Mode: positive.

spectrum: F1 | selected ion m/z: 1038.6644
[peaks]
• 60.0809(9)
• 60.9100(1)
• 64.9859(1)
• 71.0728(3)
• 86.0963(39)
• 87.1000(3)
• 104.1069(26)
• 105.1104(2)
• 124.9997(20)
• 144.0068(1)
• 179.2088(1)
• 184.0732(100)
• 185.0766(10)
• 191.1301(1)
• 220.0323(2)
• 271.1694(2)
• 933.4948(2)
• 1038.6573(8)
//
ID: Low-mass fragments fit 104.1069 C5H14NO+, 86.0963 C5H12N+, 60.0809 C3H10N+. RT = 434 s

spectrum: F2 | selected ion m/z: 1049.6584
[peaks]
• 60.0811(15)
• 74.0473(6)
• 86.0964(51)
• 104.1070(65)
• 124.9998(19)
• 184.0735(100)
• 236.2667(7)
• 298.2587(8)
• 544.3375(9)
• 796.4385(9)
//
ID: Low-mass fragments fit 104.1070 C5H14NO+, 86.0964 C5H12N+, 60.0811 C3H10N+. RT = 437 s

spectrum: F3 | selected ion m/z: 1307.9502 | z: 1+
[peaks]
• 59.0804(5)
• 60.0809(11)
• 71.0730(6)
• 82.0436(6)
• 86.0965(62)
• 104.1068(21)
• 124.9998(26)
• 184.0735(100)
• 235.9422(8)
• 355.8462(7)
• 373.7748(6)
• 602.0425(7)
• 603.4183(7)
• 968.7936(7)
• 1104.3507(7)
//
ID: Low-mass fragments fit 104.1068 C5H14NO+, 86.0965 C5H12N+, 60.0809 C3H10N+. RT = 468 s

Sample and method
Source: Mus musculus
Instrument: Q Exactive
Study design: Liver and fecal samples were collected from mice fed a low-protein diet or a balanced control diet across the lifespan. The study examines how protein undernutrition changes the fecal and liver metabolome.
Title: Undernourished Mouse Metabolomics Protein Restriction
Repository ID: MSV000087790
